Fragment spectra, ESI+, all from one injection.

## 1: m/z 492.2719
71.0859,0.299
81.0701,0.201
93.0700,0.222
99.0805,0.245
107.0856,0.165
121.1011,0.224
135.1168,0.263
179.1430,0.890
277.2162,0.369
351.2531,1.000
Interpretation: Best ion formula, uncertain: C23H43NO8P+. Class: Glycerophospholipids. RT = 5.0 min.
Fragment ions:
  71.0859 C5H11+
  81.0701 C6H9+
  93.0700 C7H9+
  99.0805 C6H11O+
  107.0856 C8H11+
  179.1430 C12H19O+
  277.2162 C18H29O2+
  351.2531 C21H35O4+

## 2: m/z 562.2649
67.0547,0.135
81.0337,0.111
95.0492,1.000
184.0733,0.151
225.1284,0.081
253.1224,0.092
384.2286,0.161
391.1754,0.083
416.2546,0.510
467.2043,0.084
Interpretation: Ion C29H40NO10+, likely [M+NH4]+ of C29H36O10; structure open. RT = 5.2 min.
Fragment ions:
  67.0547 C5H7+
  81.0337 C5H5O+
  95.0492 C6H7O+
  184.0733 C9H12O4+•
  225.1284 C16H17O+
  253.1224 C17H17O2+
  384.2286 C24H32O4+•
  391.1754 C21H27O7+
  416.2546 C25H36O5+•

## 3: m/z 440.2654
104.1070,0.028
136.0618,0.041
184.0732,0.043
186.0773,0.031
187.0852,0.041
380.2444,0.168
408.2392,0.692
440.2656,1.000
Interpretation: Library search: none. Formula candidates: C24H34N5O3+ (89% of fragment height). Mass differences fit CH4O to 408.2392, C2H4O2 to 380.2444. Fragments with one fitting formula: 136.0618 C5H6N5+. RT = 5.1 min

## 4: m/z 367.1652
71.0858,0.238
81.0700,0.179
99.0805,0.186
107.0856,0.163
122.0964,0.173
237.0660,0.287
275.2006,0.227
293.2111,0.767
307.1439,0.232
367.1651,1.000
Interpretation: Best ion formula, uncertain: C21H23N2O4+. This ion alone may not settle the call. RT = 4.7 min.
Fragment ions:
  71.0858 C5H11+
  81.0700 C6H9+
  99.0805 C6H11O+
  107.0856 C8H11+
  122.0964 C8H12N+
  237.0660 C14H9N2O2+
  307.1439 C19H19N2O2+ loss of C2H4O2
  367.1651 precursor

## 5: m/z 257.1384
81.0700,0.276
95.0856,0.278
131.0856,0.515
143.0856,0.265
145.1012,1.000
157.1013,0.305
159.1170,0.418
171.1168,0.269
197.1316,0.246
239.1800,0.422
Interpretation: Best ion formula, uncertain: C13H21O5+. RT = 4.8 min.
Fragment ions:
  81.0700 C6H9+
  95.0856 C7H11+
  131.0856 C10H11+
  143.0856 C11H11+
  145.1012 C11H13+
  157.1013 C12H13+
  159.1170 C12H15+ loss of CH6O5

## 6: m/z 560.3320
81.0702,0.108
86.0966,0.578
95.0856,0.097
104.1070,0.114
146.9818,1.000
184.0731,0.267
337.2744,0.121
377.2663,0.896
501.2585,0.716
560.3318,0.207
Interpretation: Ion C26H52NNaO8P+, likely [M+Na]+ of C26H52NO8P; structure open. Class: Glycerophospholipids. RT = 5.2 min.
Fragment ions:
  81.0702 C6H9+
  86.0966 C5H12N+
  95.0856 C7H11+
  104.1070 C5H14NO+
  146.9818 C2H5NaO4P+
  337.2744 C21H37O3+
  377.2663 C21H38NaO4+
  501.2585 C23H43NaO8P+ loss of C3H9N
  560.3318 precursor

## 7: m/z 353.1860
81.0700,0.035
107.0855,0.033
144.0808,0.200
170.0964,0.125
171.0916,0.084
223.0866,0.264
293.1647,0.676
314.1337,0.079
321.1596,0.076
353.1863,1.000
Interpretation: [M+H]+ of C21H24N2O3; a weak lead is 3-oxo-coronaridine, CCC1CC2CC3(C(=O)OC)c4[nH]c5ccccc5c4CCN(C2=O)C13 or something close to it. RT = 5.1 min.
Fragment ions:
  81.0700 C6H9+
  107.0855 C8H11+
  144.0808 C10H10N+
  170.0964 C12H12N+
  171.0916 C11H11N2+
  223.0866 C14H11N2O+
  293.1647 C19H21N2O+ loss of C2H4O2
  321.1596 C20H21N2O2+ loss of CH4O
  353.1863 precursor
Ranked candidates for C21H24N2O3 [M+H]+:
  3-oxo-coronaridine, CCC1CC2CC3(C(=O)OC)c4[nH]c5ccccc5c4CCN(C2=O)C13, p=39%
  C=C(CC)CC1CC2(C(=O)OC)c3[nH]c4ccccc4c3CCN2C1=O, p=6%
  none of these, p=55%

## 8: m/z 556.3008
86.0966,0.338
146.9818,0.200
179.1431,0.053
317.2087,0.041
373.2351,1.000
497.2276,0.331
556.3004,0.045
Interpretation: Likely the lipid PC 18:2 (C26H48NO8P, [M+Na]+). RT = 5.0 min.
Fragment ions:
  86.0966 C5H12N+
  146.9818 C2H5NaO4P+
  179.1431 C12H19O+
  317.2087 C18H30NaO3+
  497.2276 C23H39NaO8P+ loss of C3H9N
  556.3004 precursor

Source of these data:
Source given for the study: environmental samples
Mass spectrometer: Q Exactive
Method: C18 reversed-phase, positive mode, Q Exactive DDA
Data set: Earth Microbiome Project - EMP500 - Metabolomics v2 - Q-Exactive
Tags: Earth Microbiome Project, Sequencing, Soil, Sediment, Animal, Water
